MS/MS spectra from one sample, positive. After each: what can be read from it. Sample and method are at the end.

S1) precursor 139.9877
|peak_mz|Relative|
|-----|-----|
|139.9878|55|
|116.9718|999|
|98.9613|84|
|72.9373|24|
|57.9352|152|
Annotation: Likely inorganic or metal-containing ion. (p = 0.80). Retention 9.5 min.

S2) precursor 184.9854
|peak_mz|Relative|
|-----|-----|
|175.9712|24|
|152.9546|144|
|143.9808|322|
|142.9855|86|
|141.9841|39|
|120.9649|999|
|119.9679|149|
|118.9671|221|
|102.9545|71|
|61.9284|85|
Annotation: Likely inorganic or metal-containing ion. (p = 0.80). Retention 9.5 min.

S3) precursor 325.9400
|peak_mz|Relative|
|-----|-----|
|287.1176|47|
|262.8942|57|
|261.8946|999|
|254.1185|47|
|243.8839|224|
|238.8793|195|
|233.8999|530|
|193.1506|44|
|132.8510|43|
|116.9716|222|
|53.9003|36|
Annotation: Likely inorganic or metal-containing ion. (p = 0.80). Retention 9.5 min.

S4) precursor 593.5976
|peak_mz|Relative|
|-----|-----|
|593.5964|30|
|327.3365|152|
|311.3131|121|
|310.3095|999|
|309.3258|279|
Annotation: Likely CCCCCCCCCCCCCCCCCC(=O)NCCNC(=O)CCCCCCCCCCCCCCCCC or a close isomer (C38H76N2O2, [M+H]+). Likely class: Fatty Acyls. (p = 0.75). Retention 9.6 min.
Peaks: m/z 309.3258 C20H41N2+ | m/z 310.3095 C20H40NO+ | m/z 327.3365 C20H43N2O+ | m/z 593.5964 C38H77N2O2+ precursor
Ranked candidates for C38H76N2O2 [M+H]+: 75% CCCCCCCCCCCCCCCCCC(=O)NCCNC(=O)CCCCCCCCCCCCCCCCC | 25% none of these

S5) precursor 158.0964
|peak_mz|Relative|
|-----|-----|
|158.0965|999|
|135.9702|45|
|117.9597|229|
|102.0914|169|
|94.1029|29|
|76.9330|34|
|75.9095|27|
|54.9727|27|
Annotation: Likely inorganic or metal-containing ion. A better scan would help confirm this. (p = 0.78). Retention 9.6 min.

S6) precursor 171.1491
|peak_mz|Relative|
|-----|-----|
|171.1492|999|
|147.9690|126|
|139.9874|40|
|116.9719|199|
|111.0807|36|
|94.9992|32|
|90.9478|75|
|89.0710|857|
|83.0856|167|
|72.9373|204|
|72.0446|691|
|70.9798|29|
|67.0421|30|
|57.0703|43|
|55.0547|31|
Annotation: [M+H]+ of C9H18N2O; best candidate, uncertain: 3-Cyclohexyl-1,1-dimethylurea, CN(C)C(=O)NC1CCCCC1. (p = 0.58). Retention 9.6 min.
Peaks: m/z 57.0703 C4H9+ | m/z 72.0446 C3H6NO+ loss of C6H13N | m/z 83.0856 C6H11+ loss of C3H8N2O | m/z 89.0710 C3H9N2O+ loss of C6H10 | m/z 111.0807 C7H11O+ loss of C2H8N2 | m/z 171.1492 C9H19N2O+ precursor
Ranked candidates for C9H18N2O [M+H]+: 58% 3-Cyclohexyl-1,1-dimethylurea, CN(C)C(=O)NC1CCCCC1 | 42% none of these

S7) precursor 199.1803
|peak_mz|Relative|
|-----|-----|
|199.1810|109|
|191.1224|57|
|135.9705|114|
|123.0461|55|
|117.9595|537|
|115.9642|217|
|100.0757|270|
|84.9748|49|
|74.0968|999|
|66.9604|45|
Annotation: Ion C11H23N2O+, likely [M+H]+ of C11H22N2O; structure open. (p = 0.76). Retention 9.6 min.
Peaks: m/z 74.0968 C4H12N+ | m/z 100.0757 C5H10NO+ loss of C6H13N | m/z 199.1810 C11H23N2O+ precursor
Ranked candidates for C11H22N2O [M+H]+: 49% 3-cyclohexyl-1,1-diethylurea, CCN(CC)C(=O)NC1CCCCC1 | 51% none of these

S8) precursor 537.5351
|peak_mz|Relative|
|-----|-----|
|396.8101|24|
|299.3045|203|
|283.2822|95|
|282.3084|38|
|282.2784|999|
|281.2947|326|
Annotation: Tentatively N-[2-(hexadecanoylamino)ethyl]hexadecanamide, CCCCCCCCCCCCCCCC(=O)NCCNC(=O)CCCCCCCCCCCCCCC or a related isomer (C34H68N2O2, [M+H]+). Likely class: Fatty Acyls. (p = 0.68). Retention 9.6 min.
Peaks: m/z 281.2947 C18H37N2+ | m/z 282.2784 C18H36NO+ | m/z 299.3045 C18H39N2O+
Ranked candidates for C34H68N2O2 [M+H]+: 68% N-[2-(hexadecanoylamino)ethyl]hexadecanamide, CCCCCCCCCCCCCCCC(=O)NCCNC(=O)CCCCCCCCCCCCCCC | 32% none of these

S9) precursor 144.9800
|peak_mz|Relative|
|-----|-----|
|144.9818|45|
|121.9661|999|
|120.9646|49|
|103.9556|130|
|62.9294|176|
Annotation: Likely inorganic or metal-containing ion. A better scan would help confirm this. (p = 0.78). Retention 9.7 min.

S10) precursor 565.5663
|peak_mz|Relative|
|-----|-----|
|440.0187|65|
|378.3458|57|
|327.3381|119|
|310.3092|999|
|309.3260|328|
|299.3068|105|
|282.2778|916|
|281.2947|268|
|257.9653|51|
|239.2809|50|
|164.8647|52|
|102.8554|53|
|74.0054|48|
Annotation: Likely N-[2-(hexadecanoylamino)ethyl]octadecanamide, CCCCCCCCCCCCCCCCCC(=O)NCCNC(=O)CCCCCCCCCCCCCCC or a close isomer (C36H72N2O2, [M+H]+). (p = 0.73). Retention 9.7 min.
Peaks: m/z 281.2947 C18H37N2+ | m/z 309.3260 C20H41N2+ | m/z 310.3092 C20H40NO+ | m/z 327.3381 C20H43N2O+
Ranked candidates for C36H72N2O2 [M+H]+: 73% N-[2-(hexadecanoylamino)ethyl]octadecanamide, CCCCCCCCCCCCCCCCCC(=O)NCCNC(=O)CCCCCCCCCCCCCCC | 27% none of these

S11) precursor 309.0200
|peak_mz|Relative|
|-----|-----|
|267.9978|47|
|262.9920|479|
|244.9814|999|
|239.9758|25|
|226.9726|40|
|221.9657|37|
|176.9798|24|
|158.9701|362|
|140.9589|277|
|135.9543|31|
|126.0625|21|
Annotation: Likely inorganic or metal-containing ion. (p = 0.80). Retention 9.7 min.

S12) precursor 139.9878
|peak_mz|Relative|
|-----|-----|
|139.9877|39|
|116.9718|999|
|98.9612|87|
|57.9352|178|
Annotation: Likely inorganic or metal-containing ion. (p = 0.80). Retention 9.7 min.

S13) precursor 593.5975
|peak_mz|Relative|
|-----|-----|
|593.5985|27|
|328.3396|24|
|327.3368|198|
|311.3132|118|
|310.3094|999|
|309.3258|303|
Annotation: Likely CCCCCCCCCCCCCCCCCC(=O)NCCNC(=O)CCCCCCCCCCCCCCCCC or a close isomer (C38H76N2O2, [M+H]+). (p = 0.75). Retention 9.7 min.
Peaks: m/z 309.3258 C20H41N2+ | m/z 310.3094 C20H40NO+ | m/z 327.3368 C20H43N2O+ | m/z 593.5985 C38H77N2O2+ precursor
Ranked candidates for C38H76N2O2 [M+H]+: 75% CCCCCCCCCCCCCCCCCC(=O)NCCNC(=O)CCCCCCCCCCCCCCCCC | 25% none of these

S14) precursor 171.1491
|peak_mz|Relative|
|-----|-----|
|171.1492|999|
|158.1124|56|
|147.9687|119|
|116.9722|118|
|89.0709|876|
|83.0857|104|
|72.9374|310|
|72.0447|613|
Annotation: [M+H]+ of C9H18N2O; best candidate, uncertain: 3-Cyclohexyl-1,1-dimethylurea, CN(C)C(=O)NC1CCCCC1. (p = 0.58). Retention 9.8 min.
Peaks: m/z 72.0447 C3H6NO+ loss of C6H13N | m/z 83.0857 C6H11+ loss of C3H8N2O | m/z 89.0709 C3H9N2O+ loss of C6H10 | m/z 171.1492 C9H19N2O+ precursor
Ranked candidates for C9H18N2O [M+H]+: 58% 3-Cyclohexyl-1,1-dimethylurea, CN(C)C(=O)NC1CCCCC1 | 42% none of these

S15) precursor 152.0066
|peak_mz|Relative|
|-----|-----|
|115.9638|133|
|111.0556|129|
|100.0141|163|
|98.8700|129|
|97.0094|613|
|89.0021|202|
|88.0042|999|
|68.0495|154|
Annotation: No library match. No confident formula. Retention 9.8 min.

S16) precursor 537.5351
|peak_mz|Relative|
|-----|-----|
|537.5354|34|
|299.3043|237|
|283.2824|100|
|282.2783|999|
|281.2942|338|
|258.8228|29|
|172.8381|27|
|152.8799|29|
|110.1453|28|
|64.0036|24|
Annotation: Tentatively N-[2-(hexadecanoylamino)ethyl]hexadecanamide, CCCCCCCCCCCCCCCC(=O)NCCNC(=O)CCCCCCCCCCCCCCC or a related isomer (C34H68N2O2, [M+H]+). (p = 0.68). Retention 9.8 min.
Peaks: m/z 281.2942 C18H37N2+ | m/z 282.2783 C18H36NO+ | m/z 537.5354 C34H69N2O2+ precursor
Ranked candidates for C34H68N2O2 [M+H]+: 68% N-[2-(hexadecanoylamino)ethyl]hexadecanamide, CCCCCCCCCCCCCCCC(=O)NCCNC(=O)CCCCCCCCCCCCCCC | 32% none of these

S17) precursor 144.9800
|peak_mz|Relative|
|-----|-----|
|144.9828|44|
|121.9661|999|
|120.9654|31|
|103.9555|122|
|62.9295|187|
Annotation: Likely inorganic or metal-containing ion. A better scan would help confirm this. (p = 0.78). Retention 9.8 min.

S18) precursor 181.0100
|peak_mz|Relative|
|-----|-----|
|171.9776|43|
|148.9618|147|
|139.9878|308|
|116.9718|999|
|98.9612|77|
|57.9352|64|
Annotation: Likely inorganic or metal-containing ion. (p = 0.80). Retention 9.9 min.

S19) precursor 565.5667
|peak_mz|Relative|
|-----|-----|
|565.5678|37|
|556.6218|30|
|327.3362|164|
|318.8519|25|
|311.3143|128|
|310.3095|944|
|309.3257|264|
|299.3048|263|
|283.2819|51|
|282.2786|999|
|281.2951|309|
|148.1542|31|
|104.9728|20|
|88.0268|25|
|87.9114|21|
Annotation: Likely N-[2-(hexadecanoylamino)ethyl]octadecanamide, CCCCCCCCCCCCCCCCCC(=O)NCCNC(=O)CCCCCCCCCCCCCCC or a close isomer (C36H72N2O2, [M+H]+). Likely class: Fatty Acyls. (p = 0.73). Retention 9.9 min.
Peaks: m/z 281.2951 C18H37N2+ | m/z 282.2786 C18H36NO+ | m/z 299.3048 C18H39N2O+ | m/z 309.3257 C20H41N2+ | m/z 310.3095 C20H40NO+ | m/z 327.3362 C20H43N2O+ | m/z 565.5678 C36H73N2O2+ precursor
Ranked candidates for C36H72N2O2 [M+H]+: 73% N-[2-(hexadecanoylamino)ethyl]octadecanamide, CCCCCCCCCCCCCCCCCC(=O)NCCNC(=O)CCCCCCCCCCCCCCC | 27% none of these

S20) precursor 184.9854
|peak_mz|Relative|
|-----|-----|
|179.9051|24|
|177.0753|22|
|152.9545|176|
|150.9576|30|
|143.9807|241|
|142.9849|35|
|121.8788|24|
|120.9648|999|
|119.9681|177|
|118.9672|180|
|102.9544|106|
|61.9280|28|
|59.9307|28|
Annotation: Likely inorganic or metal-containing ion. (p = 0.80). Retention 9.9 min.

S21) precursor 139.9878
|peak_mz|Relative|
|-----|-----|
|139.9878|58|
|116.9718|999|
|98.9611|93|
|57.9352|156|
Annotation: Likely inorganic or metal-containing ion. (p = 0.80). Retention 9.9 min.

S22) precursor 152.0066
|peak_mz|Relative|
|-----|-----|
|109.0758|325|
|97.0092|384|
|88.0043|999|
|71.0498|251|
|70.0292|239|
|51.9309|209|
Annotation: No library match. No confident formula. Retention 10.0 min.

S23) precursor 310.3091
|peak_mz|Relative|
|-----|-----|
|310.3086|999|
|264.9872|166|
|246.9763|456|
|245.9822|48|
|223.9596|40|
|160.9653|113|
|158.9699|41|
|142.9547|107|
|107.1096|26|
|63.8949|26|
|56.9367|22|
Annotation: Ion formula C20H40NO+; adduct and structure open. May be an in-source fragment. Retention 10.0 min.

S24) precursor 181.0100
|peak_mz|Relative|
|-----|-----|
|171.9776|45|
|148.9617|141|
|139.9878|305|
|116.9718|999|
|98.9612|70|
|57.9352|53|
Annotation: Likely inorganic or metal-containing ion. (p = 0.80). Retention 10.0 min.

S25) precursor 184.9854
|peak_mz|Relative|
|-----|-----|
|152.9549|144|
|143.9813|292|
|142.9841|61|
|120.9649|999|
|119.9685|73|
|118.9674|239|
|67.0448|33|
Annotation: Likely inorganic or metal-containing ion. (p = 0.80). Retention 10.1 min.

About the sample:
Organism: Rattus
Mass spectrometer: Q Exactive
Preparation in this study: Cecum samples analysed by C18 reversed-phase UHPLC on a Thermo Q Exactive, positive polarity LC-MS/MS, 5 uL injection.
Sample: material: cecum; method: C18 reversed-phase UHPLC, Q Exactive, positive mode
Project: SEED - Rat Cecum
Tags: SEED, CMI, rat, cecum
